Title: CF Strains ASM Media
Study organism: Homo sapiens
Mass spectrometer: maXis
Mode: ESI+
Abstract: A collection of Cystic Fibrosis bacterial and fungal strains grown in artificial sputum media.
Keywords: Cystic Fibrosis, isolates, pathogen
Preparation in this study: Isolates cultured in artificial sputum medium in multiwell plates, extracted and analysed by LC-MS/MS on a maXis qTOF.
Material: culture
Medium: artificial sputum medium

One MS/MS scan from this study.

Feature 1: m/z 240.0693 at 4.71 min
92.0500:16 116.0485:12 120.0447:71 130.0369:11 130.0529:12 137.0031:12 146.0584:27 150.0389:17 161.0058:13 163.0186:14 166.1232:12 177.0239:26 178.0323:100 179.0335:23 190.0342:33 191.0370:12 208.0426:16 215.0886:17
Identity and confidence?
Ion formula probably C11H14NO3S+. Confidence 0.54.
Peak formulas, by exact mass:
- 208.0426 C10H10NO2S+ loss of CH4O
- 178.0323 C9H8NOS+ loss of C2H6O2
- 161.0058 C9H5OS+ loss of C2H9NO2
- 120.0447 C7H6NO+
- 116.0485 C8H6N+
- 92.0500 C6H6N+
Chance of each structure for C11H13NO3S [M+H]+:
- Thiobutacin, CSC(CC(=O)c1ccccc1N)C(=O)O (0.13)
- Xanthiazone, CC1(C)C(CO)=CC(=O)C2=C1SCC(O)=N2 (0.07)
- something else (0.80)
